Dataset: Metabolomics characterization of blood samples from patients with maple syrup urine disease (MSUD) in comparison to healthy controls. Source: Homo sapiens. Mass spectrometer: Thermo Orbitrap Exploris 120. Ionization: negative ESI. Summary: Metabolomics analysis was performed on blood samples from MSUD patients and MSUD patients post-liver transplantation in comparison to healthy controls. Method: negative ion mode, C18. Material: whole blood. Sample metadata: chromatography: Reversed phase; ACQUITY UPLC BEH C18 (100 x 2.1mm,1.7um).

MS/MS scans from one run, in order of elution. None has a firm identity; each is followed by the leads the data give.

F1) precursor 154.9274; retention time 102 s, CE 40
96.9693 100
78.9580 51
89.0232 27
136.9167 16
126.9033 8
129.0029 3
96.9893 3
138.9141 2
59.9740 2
Reads as inorganic or metal-containing ion. Confidence 0.80.

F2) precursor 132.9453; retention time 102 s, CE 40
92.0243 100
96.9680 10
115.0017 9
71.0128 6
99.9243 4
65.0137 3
No annotation. The spectrum may be mixed.

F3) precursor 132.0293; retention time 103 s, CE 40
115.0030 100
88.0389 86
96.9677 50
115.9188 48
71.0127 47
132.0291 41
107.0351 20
Precursor loses NH3 to 115.0030, CO2 to 88.0389.

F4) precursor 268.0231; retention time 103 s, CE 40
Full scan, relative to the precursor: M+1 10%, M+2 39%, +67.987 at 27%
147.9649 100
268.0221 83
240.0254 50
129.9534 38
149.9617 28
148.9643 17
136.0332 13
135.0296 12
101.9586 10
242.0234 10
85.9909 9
Reads as inorganic or metal-containing ion. Confidence 0.80.

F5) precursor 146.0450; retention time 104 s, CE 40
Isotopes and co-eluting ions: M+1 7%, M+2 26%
89.0231 100 C3H5O3- (C2H3NO lost)
102.0554 50 C4H8NO2- (CO2 lost)
128.0339 24 C5H6NO3- (H2O lost)
146.0446 15 C5H8NO4- precursor
Likely formula C5H9NO4 ([M-H]-, ion C5H8NO4-). Confidence 0.90.
Chance of each structure for C5H9NO4 [M-H]-: 0.39 glutamic acid, NC(CCC(=O)O)C(=O)O; 0.61 not listed

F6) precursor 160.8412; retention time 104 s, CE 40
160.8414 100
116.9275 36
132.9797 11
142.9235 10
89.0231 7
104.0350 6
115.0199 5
Reads as inorganic or metal-containing ion. Confidence 0.80.

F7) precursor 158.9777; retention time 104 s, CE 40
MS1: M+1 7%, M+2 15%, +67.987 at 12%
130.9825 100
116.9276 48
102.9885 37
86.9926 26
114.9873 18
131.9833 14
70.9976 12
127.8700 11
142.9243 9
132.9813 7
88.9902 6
Precursor loses CO to 130.9825, CO2 to 114.9873.

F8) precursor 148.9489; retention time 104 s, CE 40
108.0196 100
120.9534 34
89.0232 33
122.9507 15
Reads as inorganic or metal-containing ion. Confidence 0.80. The spectrum may be mixed.

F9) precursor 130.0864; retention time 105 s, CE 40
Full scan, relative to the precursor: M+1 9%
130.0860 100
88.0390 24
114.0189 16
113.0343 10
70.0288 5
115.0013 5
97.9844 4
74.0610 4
Likely formula C6H13NO2 ([M-H]-, ion C6H12NO2-).

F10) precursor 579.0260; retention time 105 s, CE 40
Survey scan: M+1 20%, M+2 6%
78.9578 100 O3P-
158.9245 75
402.9960 60
579.0249 42 C15H21N2O18P2- precursor
211.9674 40 C3H2NO10-
323.0252 40 C9H12N2O9P-
303.0716 32
111.0195 31 C4H3N2O2-
96.9686 25 H2O4P-
272.9552 17
254.9924 13
88.0718 8
[M-H]- of C15H22N2O18P2; probably Uridine 5'-diphosphoglucuronic acid, O=C(O)C1OC(OP(=O)(O)OP(=O)(O)OCC2OC(n3ccc(=O)[nH]c3=O)C(O)C2O)C(O)C(O)C1O or a near isomer. Class: Pyrimidine nucleotides. Confidence 0.89.
Chance of each structure for C15H22N2O18P2 [M-H]-: 0.89 Uridine 5'-diphosphoglucuronic acid, O=C(O)C1OC(OP(=O)(O)OP(=O)(O)OCC2OC(n3ccc(=O)[nH]c3=O)C(O)C2O)C(O)C(O)C1O; 0.11 not listed

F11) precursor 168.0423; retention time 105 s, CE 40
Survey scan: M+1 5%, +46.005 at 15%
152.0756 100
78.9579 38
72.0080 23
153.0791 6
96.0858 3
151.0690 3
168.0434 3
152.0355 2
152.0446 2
Ion formula probably C4H11NO4P-. A better scan would help confirm this. Much of the strong signal is not assigned to this ion.

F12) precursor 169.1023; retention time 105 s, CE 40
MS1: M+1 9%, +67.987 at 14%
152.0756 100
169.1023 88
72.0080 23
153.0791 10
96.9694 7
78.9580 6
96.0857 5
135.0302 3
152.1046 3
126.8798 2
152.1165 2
Precursor loses NH3 to 152.0756.

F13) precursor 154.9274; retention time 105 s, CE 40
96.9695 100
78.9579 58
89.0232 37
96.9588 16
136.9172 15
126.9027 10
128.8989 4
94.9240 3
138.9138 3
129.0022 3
Reads as inorganic or metal-containing ion. Confidence 0.80.

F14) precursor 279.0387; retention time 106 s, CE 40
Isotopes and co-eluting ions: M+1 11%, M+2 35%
243.0617 100
78.9577 58 O3P-
96.9686 48 H2O4P- (C8H10N2O3 lost)
111.0203 34 C2H8O3P- (C6H4N2O4 lost)
157.9940 32
Likely formula C8H13N2O7P ([M-H]-, ion C8H12N2O7P-). Confidence 0.79.
Chance of each structure for C8H13N2O7P [M-H]-: 0.12 O=P(O)(O)OCC1OC(n2ccnc2)C(O)C1O; 0.05 O=P(O)(O)OCC1OC(c2ccn[nH]2)C(O)C1O; 0.83 not listed

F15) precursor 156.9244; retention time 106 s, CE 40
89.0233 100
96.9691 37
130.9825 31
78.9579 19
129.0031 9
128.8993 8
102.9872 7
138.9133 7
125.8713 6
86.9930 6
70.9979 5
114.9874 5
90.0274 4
Reads as inorganic or metal-containing ion. Confidence 0.80. The spectrum may be mixed.

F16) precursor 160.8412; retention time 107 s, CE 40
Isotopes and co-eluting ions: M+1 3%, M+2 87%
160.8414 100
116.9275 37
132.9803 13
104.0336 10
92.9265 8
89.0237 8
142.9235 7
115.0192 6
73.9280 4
Reads as inorganic or metal-containing ion. Confidence 0.80.

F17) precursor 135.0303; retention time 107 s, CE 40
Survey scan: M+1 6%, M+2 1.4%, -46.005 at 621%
135.0301 100 C5H3N4O- precursor
92.0243 81 C4H2N3- (HNCO lost)
93.0275 4
65.0139 3
78.9577 3
133.0140 2
99.9248 2
66.0084 2
The ion is C5H3N4O-. A better scan would help confirm this. Confidence 0.93.

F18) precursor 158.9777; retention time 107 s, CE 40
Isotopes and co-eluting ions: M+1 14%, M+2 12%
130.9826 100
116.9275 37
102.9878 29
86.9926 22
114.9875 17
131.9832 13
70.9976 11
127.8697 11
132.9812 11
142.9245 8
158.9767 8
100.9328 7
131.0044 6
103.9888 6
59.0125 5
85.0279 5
Precursor loses CO to 130.9826, CO2 to 114.9875.

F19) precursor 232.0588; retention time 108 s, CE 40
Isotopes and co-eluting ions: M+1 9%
164.0708 100 C9H10NO2- (CHNaO2 lost)
147.0441 37 C9H7O2- (*C(Cc1ccccc1)C(=O)O)
165.0739 11
72.0078 10 C2H2NO2- (C8H9NaO2 lost)
232.0571 6 C10H11NNaO4- precursor
96.9688 5
148.0474 4
78.9579 3
164.1172 2
146.0620 2
219.1528 2
Likely Phenylalanine, NC(Cc1ccccc1)C(=O)O (C9H11NO2, [M-H+HCOONa]-). This ion alone may not settle the call. Confidence 0.88.

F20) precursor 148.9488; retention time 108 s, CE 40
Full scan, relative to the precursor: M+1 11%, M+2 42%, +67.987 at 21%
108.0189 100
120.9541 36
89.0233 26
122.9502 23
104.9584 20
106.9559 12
Reads as inorganic or metal-containing ion. Confidence 0.80.

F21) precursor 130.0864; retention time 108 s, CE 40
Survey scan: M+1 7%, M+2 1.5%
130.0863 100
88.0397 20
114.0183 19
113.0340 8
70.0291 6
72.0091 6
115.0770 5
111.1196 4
Likely formula C6H13NO2 ([M-H]-, ion C6H12NO2-).

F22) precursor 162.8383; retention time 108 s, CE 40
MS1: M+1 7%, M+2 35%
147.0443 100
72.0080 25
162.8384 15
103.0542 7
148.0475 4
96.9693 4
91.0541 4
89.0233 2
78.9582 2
Not annotated.

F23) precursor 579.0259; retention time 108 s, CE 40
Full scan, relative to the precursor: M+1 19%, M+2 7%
78.9579 100 O3P-
158.9245 69
402.9913 60 C9H13N2O12P2- (C6H8O6 lost)
579.0273 45 C15H21N2O18P2- precursor
111.0193 34 C4H3N2O2-
323.0294 34 C14H12O7P-
211.9776 34 C8H6O3P2-•
303.1295 26 C13H21NO7-•
96.9685 24 H2O4P-
254.9892 20 C6H8O9P-
303.0453 16
211.9279 13
272.9532 10
384.9732 10
185.1006 10
101.9330 8
[M-H]- of C15H22N2O18P2; probably Uridine 5'-diphosphoglucuronic acid, O=C(O)C1OC(OP(=O)(O)OP(=O)(O)OCC2OC(n3ccc(=O)[nH]c3=O)C(O)C2O)C(O)C(O)C1O or a near isomer. Confidence 0.88.
Chance of each structure for C15H22N2O18P2 [M-H]-: 0.88 Uridine 5'-diphosphoglucuronic acid, O=C(O)C1OC(OP(=O)(O)OP(=O)(O)OCC2OC(n3ccc(=O)[nH]c3=O)C(O)C2O)C(O)C(O)C1O; 0.12 not listed

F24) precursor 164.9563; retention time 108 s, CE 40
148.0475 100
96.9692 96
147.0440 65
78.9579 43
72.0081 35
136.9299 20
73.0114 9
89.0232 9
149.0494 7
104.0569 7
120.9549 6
No confident match or formula. The spectrum may be mixed.

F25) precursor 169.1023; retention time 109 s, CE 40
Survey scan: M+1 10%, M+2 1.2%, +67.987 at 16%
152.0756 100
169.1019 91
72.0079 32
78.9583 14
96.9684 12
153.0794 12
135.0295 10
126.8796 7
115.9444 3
Precursor loses NH3 to 152.0756.
